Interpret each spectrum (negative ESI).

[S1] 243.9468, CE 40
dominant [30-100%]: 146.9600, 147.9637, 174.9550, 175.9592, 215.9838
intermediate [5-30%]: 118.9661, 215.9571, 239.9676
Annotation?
Reads as inorganic or metal-containing ion. Eluted at 486 s.

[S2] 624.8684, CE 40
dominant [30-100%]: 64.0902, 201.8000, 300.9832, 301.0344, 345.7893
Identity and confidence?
Reads as inorganic or metal-containing ion. Eluted at 488 s.

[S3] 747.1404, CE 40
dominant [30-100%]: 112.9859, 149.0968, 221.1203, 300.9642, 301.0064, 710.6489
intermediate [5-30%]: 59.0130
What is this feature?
Formula: undetermined. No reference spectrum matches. The spectrum may be mixed. Eluted at 488 s.

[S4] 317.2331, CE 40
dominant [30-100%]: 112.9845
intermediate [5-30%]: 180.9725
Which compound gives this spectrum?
Composition C17H33O5-; not identified further. Another ion of the same compound would help confirm this. Some main peaks are unassigned, so the spectrum may be mixed. The spectrum may be mixed. Eluted at 488 s.

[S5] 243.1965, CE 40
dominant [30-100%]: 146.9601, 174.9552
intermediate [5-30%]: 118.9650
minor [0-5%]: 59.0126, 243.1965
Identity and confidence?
Reads as inorganic or metal-containing ion. The spectrum may be mixed. Eluted at 490 s.

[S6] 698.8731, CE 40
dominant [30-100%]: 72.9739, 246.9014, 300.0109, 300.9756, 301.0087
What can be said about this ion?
Reads as inorganic or metal-containing ion. Eluted at 492 s.

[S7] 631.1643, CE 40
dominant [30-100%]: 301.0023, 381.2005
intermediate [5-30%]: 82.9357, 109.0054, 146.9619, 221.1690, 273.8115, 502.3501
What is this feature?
Tentative formulas, best first: C33H26F3N4O4S- (score 0.16, explains 70%). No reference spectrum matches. Eluted at 498 s.

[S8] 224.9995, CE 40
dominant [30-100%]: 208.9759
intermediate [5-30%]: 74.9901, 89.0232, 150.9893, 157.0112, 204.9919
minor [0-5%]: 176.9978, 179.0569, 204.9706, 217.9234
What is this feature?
Formula: undetermined. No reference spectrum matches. The spectrum may be mixed. Eluted at 503 s.

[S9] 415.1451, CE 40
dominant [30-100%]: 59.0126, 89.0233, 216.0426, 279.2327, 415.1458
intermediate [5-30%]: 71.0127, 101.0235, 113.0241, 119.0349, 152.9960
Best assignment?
Tentative formulas, best first: C20H23N4O4S- (score 0.15, explains 86%). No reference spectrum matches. Eluted at 541 s.

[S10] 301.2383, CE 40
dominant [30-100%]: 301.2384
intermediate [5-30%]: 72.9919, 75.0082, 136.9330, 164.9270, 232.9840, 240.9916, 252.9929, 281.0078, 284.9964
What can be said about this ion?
Formula: undetermined. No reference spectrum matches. The spectrum may be mixed. Eluted at 541 s.

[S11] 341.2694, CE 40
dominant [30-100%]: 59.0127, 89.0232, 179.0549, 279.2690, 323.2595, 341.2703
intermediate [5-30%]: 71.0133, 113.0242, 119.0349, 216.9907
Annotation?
Formula: undetermined. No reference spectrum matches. The spectrum may be mixed. Eluted at 545 s.

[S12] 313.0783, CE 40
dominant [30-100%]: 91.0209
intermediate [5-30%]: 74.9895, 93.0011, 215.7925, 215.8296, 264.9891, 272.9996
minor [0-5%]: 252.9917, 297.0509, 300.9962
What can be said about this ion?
Tentative formulas, best first: C11H21O6S2- (score 0.09, explains 33%). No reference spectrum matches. Eluted at 550 s.

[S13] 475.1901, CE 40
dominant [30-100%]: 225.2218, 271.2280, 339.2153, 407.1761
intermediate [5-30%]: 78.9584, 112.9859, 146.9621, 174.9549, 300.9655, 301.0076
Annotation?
Tentative formulas, best first: C25H32FN2O2S2- (score 0.26, explains 69%). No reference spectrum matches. Eluted at 567 s.

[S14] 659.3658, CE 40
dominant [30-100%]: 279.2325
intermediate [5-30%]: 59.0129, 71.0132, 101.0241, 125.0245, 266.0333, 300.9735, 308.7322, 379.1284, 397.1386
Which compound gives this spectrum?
Formula: undetermined. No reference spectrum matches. Eluted at 576 s.

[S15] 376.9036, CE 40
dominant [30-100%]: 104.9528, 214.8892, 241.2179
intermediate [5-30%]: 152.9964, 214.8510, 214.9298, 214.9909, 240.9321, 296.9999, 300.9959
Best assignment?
Reads as inorganic or metal-containing ion. The spectrum may be mixed. Eluted at 580 s.

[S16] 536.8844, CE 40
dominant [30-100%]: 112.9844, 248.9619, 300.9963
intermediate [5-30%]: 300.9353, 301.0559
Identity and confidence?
Reads as inorganic or metal-containing ion. Eluted at 582 s.

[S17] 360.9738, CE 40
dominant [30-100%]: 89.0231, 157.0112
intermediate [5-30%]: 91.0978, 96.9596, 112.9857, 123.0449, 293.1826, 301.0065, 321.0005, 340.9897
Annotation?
Formula: undetermined. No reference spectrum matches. Eluted at 583 s.

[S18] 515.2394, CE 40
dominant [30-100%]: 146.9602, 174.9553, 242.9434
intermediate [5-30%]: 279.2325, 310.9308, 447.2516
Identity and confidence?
Tentative composition C23H41NaO9P-. Another ion of the same compound would help confirm this. The spectrum may be mixed. Eluted at 583 s.

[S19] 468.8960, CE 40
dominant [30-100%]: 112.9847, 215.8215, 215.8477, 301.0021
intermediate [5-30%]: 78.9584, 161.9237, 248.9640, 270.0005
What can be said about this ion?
Reads as inorganic or metal-containing ion. Eluted at 584 s.

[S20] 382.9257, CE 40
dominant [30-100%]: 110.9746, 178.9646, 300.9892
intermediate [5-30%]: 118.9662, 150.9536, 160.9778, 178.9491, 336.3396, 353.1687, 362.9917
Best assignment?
Reads as inorganic or metal-containing ion. The spectrum may be mixed. Eluted at 585 s.

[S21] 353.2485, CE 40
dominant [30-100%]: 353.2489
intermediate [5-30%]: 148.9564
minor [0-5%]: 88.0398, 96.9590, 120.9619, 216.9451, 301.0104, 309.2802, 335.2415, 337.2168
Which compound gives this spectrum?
Formula: undetermined. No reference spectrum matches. Eluted at 588 s.

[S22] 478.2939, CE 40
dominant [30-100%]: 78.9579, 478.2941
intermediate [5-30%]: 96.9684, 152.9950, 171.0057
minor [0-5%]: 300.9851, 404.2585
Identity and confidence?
Tentative formulas, best first: C23H45NO7P- (score 0.89, explains 86%). If right, neutral C23H46NO7P, [M-H]-. Under C23H45NO7P-: main product ions: 171.0057 C3H8O6P-, 152.9950 C3H6O5P-, 96.9684 H2O4P-, 78.9579 O3P-. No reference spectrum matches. Eluted at 589 s.

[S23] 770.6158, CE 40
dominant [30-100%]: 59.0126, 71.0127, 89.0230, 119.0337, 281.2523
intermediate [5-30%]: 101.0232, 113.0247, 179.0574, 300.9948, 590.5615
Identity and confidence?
Likely the lipid HexCer 38:1;O3 (C44H85NO9, [M-H]-). Eluted at 597 s.
Assigned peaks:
m/z 59.0126 C2H3O2-
m/z 71.0127 C3H3O2-
m/z 89.0230 C3H5O3-
m/z 101.0232 C4H5O3-
m/z 119.0337 C4H7O4-
m/z 179.0574 C9H9NO3-•
m/z 590.5615 C42H72N-

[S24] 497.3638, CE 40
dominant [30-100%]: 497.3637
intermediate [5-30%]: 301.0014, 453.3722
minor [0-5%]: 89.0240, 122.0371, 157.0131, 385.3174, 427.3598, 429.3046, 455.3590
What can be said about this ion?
Mass differences fit CO2 to 453.3722. Formula: undetermined. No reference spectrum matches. Eluted at 600 s.

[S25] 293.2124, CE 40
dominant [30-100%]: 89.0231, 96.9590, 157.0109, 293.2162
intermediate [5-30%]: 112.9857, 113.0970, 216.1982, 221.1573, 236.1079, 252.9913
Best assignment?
Formula: undetermined. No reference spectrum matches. The spectrum may be mixed. Eluted at 603 s.

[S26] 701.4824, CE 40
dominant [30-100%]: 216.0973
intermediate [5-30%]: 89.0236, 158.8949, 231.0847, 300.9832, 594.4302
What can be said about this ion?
Formula: undetermined. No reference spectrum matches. Eluted at 610 s.

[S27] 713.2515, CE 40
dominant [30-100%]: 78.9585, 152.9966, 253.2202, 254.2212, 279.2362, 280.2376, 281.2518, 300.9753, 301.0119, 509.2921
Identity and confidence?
Formula: undetermined. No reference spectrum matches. The spectrum may be mixed. Eluted at 612 s.

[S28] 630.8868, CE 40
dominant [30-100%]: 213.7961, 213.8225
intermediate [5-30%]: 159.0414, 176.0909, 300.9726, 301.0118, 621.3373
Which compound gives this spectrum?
Reads as inorganic or metal-containing ion. Eluted at 629 s.

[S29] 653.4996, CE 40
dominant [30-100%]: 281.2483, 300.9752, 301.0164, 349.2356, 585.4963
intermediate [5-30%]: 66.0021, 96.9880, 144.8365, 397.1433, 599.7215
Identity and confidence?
Tentative composition C38H69O8-. The spectrum may be mixed. Eluted at 634 s.

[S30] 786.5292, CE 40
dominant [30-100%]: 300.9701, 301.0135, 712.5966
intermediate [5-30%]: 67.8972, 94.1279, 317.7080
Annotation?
Tentative composition C42H77NO10P-. Some main peaks are unassigned, so the spectrum may be mixed. The spectrum may be mixed. Eluted at 637 s.

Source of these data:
Organism or sample type: Triticum aestivum
Mass spectrometer: Thermo Q Exactive HF-X Orbitrap
Method: negative polarity, C18
Material: grain
Extract: 80% methanol
Strain: Zhengmai 7698
This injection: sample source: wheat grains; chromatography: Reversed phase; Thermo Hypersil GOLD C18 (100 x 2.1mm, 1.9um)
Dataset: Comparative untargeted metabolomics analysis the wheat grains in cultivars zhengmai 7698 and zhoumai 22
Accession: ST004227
